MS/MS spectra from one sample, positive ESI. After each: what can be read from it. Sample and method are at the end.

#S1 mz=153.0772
strong (>30%): 112.0506 [C4H6N3O+ (loss of C2H3N)] 112.0870 136.0871
medium (5-30%): 70.0404 72.0448 [C3H6NO+ (loss of C3H3N3)] 85.0398 [C3H5N2O+ (loss of C3H4N2)] 95.0605 [C5H7N2+ (loss of CH2N2O)] 108.0445 111.0667 [C4H7N4+ (loss of C2H2O)] 111.0918
Result: Tentative composition C6H9N4O+. Elutes at 479 s.

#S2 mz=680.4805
strong (>30%): 57.0704 [C4H9+] 383.1411 [C22H24O4P+] 439.2037 [C26H32O4P+] 495.2663 [C30H40O4P+]
medium (5-30%): 147.1169 [C11H15+] 327.0784 [C18H16O4P+] 384.1447 440.2071 496.2689 551.3286 [C34H48O4P+]
Result: [M+NH4]+ of C42H63O4P; best candidate, uncertain: Tris(2,4-di-tert-butylphenyl)phosphate, CC(C)(C)c1ccc(OP(=O)(Oc2ccc(C(C)(C)C)cc2C(C)(C)C)Oc2ccc(C(C)(C)C)cc2C(C)(C)C)c(C(C)(C)C)c1. Likely class: Organic phosphoric acids and derivatives. Elutes at 482 s.
Candidates for C42H63O4P [M+NH4]+, with the chance of each: Tris(2,4-di-tert-butylphenyl)phosphate, CC(C)(C)c1ccc(OP(=O)(Oc2ccc(C(C)(C)C)cc2C(C)(C)C)Oc2ccc(C(C)(C)C)cc2C(C)(C)C)c(C(C)(C)C)c1: 54%; other: 46%

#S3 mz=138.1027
strong (>30%): 56.0500 [C3H6N+ (loss of C4H6N2)] 96.0557 [C4H6N3+ (loss of C3H6)] 98.0476 98.0714 [C4H8N3+ (loss of C3H4)] 122.0714 [C6H8N3+ (loss of CH4)] 138.1027 [C7H12N3+ (precursor)]
medium (5-30%): 55.0296 [C2H3N2+ (loss of C5H9N)] 58.0293 81.0450 [C4H5N2+ (loss of C3H7N)] 97.0761 [C5H9N2+ (loss of C2H3N)]
Result: C7H12N3+; most likely C7H11N3 as [M+H]+. No structure assigned. Elutes at 482 s.

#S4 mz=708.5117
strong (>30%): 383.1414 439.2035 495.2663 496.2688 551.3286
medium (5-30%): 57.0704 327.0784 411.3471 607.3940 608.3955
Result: No confident formula. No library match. Elutes at 483 s.

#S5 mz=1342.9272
strong (>30%): 439.2035 [C26H32O4P+] 495.2661 [C30H40O4P+] 551.3293
medium (5-30%): 57.0704 [C4H9+ (*C(C)(C)C)] 383.1403 [C22H24O4P+] 440.2063 496.2696 552.3325 607.3907 663.4545
Result: Likely Tris(2,4-di-tert-butylphenyl)phosphate, CC(C)(C)c1ccc(OP(=O)(Oc2ccc(C(C)(C)C)cc2C(C)(C)C)Oc2ccc(C(C)(C)C)cc2C(C)(C)C)c(C(C)(C)C)c1 (C42H63O4P, [2M+NH4]+). Likely class: Organic phosphoric acids and derivatives. Another ion of the same compound would help confirm this. Elutes at 484 s.

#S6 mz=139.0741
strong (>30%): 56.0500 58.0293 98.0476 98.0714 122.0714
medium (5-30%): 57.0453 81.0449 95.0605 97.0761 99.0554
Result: Low-mass fragments fit 122.0714 C6H8N3+, 99.0554 C4H7N2O+, 98.0714 C4H8N3+, 97.0761 C5H9N2+, 95.0605 C5H7N2+, 81.0449 C4H5N2+. No confident formula. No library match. Elutes at 485 s.

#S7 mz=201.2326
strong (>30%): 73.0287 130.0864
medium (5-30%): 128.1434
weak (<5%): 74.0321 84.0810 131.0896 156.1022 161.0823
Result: Composition C12H29N2+; not identified further. This scan alone may not settle the call. Some main peaks are unassigned, so the spectrum may be mixed. Elutes at 485 s.

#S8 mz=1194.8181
strong (>30%): 163.1119 [C11H15O+] 219.1746 [C15H23O+]
medium (5-30%): 83.0494 [C5H7O+] 107.0492 [C7H7O+] 149.0599 [C9H9O2+] 205.1225 [C13H17O2+] 220.1779
weak (<5%): 164.1153 203.1431 415.1758
Result: Tentatively Antioxidant 1010, CC(C)(C)c1cc(CCC(=O)OCC(COC(=O)CCc2cc(C(C)(C)C)c(O)c(C(C)(C)C)c2)(COC(=O)CCc2cc(C(C)(C)C)c(O)c(C(C)(C)C)c2)COC(=O)CCc2cc(C(C)(C)C)c(O)c(C(C)(C)C)c2)cc(C(C)(C)C)c1O or a related isomer (C73H108O12, [M+NH4]+). Elutes at 487 s.
Candidates for C73H108O12 [M+NH4]+, with the chance of each: Antioxidant 1010, CC(C)(C)c1cc(CCC(=O)OCC(COC(=O)CCc2cc(C(C)(C)C)c(O)c(C(C)(C)C)c2)(COC(=O)CCc2cc(C(C)(C)C)c(O)c(C(C)(C)C)c2)COC(=O)CCc2cc(C(C)(C)C)c(O)c(C(C)(C)C)c2)cc(C(C)(C)C)c1O: 46%; other: 54%

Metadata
Sample origin: Homo sapiens
Mass spectrometer: Q Exactive
Material: human milk
